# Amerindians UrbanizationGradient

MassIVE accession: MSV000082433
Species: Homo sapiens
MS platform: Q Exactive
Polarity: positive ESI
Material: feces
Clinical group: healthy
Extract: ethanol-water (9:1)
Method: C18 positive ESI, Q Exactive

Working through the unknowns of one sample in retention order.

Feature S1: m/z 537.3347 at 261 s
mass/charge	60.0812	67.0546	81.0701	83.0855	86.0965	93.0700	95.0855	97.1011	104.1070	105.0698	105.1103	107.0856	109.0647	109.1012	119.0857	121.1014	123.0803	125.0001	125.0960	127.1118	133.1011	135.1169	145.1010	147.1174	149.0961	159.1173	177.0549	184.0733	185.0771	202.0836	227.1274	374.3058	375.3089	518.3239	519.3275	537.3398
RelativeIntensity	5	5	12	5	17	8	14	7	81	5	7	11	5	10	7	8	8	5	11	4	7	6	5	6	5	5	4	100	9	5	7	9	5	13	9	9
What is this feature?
Small ions: 104.1070 C5H14NO+, 95.0855 C7H11+, 86.0965 C5H12N+. Possible markers: 104.1070 (choline). Candidate ion formulas, none certain: C29H49N2O5S+ (87% of fragment height). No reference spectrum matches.

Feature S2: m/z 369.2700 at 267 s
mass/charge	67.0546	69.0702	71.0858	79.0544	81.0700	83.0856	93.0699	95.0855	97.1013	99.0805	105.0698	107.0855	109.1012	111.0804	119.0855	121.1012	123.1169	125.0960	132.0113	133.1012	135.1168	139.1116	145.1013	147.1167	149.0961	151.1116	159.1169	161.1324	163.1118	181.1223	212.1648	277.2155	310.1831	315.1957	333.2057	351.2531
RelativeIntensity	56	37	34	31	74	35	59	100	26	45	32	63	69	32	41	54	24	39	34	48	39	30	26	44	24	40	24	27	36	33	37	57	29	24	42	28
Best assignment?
Small ions: 109.1012 C8H13+, 95.0855 C7H11+, 81.0700 C6H9+. No formula scored well. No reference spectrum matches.

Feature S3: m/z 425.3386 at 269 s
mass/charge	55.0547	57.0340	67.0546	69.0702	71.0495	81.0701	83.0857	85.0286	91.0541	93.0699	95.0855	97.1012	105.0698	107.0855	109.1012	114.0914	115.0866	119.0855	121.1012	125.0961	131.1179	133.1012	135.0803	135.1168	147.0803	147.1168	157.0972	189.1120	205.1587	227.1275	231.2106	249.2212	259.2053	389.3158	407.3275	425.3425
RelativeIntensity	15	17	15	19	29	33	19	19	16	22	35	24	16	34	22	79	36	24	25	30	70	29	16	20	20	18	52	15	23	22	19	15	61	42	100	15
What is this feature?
Precursor loses H2O to 407.3275. Ion formula probably C24H45N2O4+. Confidence 0.77.

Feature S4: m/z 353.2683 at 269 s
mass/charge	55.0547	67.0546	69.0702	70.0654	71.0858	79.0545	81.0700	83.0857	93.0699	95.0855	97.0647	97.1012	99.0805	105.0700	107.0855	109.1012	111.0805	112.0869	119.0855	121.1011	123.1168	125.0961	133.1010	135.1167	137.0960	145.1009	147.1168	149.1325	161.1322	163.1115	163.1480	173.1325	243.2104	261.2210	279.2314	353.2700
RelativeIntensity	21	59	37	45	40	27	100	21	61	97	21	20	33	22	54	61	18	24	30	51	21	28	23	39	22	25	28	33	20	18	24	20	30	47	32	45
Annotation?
Small ions: 95.0855 C7H11+, 93.0699 C7H9+, 81.0700 C6H9+. No formula scored well. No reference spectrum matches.

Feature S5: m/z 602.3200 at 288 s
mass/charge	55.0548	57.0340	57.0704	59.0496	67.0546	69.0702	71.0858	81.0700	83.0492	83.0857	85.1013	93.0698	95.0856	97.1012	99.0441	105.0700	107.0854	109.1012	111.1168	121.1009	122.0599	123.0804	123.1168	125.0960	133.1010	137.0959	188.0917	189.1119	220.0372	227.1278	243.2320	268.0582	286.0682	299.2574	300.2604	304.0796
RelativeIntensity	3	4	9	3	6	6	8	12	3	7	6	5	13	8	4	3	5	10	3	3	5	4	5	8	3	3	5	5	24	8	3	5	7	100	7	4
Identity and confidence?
Small ions: 109.1012 C8H13+, 95.0856 C7H11+, 81.0700 C6H9+. No formula scored well. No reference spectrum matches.

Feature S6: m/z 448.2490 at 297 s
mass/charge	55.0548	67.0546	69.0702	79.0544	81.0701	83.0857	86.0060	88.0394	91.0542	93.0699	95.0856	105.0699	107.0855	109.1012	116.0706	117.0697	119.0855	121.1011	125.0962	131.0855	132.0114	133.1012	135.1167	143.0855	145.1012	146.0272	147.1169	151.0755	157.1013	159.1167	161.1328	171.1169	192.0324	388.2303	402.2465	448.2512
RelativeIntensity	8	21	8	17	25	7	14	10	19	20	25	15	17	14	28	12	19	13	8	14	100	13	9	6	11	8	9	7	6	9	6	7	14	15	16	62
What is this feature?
Precursor loses C2H4O2 to 388.2303. Small ions: 116.0706 C5H10NO2+, 95.0856 C7H11+, 81.0701 C6H9+. Candidate ion formulas, none certain: C25H38NO4S+ (100% of fragment height). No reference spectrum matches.

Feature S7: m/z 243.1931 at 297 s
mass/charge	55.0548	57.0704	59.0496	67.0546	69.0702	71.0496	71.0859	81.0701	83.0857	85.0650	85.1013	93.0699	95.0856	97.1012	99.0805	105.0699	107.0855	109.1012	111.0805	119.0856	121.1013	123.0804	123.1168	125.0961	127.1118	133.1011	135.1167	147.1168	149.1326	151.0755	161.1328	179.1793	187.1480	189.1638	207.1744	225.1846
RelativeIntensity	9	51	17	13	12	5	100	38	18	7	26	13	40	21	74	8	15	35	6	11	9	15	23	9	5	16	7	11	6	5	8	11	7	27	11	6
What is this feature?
No formula scored well. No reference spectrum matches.

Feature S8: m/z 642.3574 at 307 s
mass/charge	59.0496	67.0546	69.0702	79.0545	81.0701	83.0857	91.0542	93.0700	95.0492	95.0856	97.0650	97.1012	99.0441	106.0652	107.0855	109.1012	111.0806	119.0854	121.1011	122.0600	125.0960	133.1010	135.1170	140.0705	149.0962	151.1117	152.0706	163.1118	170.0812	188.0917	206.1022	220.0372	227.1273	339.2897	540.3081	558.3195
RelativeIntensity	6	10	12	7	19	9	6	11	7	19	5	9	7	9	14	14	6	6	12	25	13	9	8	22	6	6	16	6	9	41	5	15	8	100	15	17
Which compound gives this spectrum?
Small ions: 109.1012 C8H13+, 95.0856 C7H11+, 81.0701 C6H9+. No formula scored well. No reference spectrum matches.

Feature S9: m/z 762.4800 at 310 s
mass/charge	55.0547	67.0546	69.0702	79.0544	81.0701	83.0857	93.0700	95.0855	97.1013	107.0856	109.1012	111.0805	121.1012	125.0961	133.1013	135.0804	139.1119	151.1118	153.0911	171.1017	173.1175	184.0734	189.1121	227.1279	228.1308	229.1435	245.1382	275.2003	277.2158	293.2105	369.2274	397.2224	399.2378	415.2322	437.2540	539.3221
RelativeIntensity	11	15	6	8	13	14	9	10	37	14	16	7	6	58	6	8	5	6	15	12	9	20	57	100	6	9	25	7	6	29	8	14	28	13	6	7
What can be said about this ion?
Small ions: 109.1012 C8H13+, 97.1013 C7H13+, 67.0546 C5H7+. No formula scored well. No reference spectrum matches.

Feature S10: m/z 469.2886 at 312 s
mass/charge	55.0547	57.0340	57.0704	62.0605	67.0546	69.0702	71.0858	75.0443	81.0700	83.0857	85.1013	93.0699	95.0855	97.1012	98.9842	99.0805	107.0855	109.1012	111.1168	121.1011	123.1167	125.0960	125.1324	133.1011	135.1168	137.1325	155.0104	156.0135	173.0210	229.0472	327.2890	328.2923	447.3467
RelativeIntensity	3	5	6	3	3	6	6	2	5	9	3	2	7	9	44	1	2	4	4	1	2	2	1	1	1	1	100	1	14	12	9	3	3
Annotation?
Small ions: 97.1012 C7H13+, 95.0855 C7H11+, 83.0857 C6H11+. No formula scored well. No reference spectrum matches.

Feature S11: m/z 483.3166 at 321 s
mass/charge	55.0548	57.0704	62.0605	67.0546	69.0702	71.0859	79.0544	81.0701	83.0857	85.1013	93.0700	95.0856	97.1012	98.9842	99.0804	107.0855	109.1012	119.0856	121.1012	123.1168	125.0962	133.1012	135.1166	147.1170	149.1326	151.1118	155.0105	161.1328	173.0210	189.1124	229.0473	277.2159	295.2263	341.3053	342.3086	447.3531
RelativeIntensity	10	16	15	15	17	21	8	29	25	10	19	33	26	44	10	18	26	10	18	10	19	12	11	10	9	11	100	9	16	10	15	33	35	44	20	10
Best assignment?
Small ions: 109.1012 C8H13+, 95.0856 C7H11+, 81.0701 C6H9+. No formula scored well. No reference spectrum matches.

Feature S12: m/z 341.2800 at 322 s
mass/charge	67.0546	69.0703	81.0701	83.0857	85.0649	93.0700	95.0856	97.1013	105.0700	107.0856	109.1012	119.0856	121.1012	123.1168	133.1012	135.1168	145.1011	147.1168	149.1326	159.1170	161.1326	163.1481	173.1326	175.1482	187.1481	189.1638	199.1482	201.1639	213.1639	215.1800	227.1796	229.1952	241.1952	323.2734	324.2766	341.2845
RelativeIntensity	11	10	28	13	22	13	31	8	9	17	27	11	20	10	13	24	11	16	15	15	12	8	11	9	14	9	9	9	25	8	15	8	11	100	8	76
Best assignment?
Small ions: 109.1012 C8H13+, 95.0856 C7H11+, 81.0701 C6H9+. No formula scored well. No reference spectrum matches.

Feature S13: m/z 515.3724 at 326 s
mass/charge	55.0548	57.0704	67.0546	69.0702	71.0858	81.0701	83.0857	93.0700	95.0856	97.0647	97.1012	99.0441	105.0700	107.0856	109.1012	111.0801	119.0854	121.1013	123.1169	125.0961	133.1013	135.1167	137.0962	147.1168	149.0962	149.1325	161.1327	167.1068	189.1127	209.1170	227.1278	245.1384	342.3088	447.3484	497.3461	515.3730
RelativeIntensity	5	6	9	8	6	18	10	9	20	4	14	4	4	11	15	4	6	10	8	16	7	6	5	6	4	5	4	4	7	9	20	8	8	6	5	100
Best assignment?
Small ions: 109.1012 C8H13+, 95.0856 C7H11+, 81.0701 C6H9+. Candidate ion formulas, none certain: C32H51O5+ (96% of fragment height). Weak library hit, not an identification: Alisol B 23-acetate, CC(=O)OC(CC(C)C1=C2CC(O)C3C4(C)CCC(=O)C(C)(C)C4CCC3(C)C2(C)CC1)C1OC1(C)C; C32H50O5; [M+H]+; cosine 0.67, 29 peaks.

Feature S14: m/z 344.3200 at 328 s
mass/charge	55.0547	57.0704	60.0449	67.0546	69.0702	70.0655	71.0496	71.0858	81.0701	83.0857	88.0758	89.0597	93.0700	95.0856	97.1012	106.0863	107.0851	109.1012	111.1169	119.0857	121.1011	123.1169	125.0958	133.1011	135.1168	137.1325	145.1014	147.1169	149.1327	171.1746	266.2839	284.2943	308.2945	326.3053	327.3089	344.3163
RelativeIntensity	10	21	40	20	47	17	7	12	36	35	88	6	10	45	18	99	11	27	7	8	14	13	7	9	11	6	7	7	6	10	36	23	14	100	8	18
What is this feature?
Small ions: 106.0863 C4H12NO2+, 88.0758 C4H10NO+, 69.0702 C5H9+. No formula scored well. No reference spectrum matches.

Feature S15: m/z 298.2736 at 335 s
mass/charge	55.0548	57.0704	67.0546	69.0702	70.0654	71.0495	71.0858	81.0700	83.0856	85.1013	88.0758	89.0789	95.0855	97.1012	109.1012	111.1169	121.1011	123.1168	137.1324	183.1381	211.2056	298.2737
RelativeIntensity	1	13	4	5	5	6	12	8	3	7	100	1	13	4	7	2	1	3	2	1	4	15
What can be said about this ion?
C18H36NO2+; most likely C18H35NO2 as [M+H]+. No structure assigned. Confidence 0.83.
Ranked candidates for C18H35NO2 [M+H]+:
1-morpholin-4-yltetradecan-1-one, CCCCCCCCCCCCCC(=O)N1CCOCC1 36%
other 64%

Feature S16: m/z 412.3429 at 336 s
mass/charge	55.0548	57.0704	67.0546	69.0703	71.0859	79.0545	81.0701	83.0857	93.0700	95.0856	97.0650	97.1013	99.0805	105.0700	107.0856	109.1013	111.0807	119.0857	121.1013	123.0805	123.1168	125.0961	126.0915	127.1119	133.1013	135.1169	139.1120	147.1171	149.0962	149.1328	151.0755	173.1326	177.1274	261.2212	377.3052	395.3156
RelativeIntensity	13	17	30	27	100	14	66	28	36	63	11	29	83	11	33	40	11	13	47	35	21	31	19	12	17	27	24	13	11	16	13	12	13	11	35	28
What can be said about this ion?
Precursor loses NH3 to 395.3156, H2O + NH3 to 377.3052. A weak lead: FA 24:3;O2, C24H42O4, [M+NH4]+. Confidence 0.63.
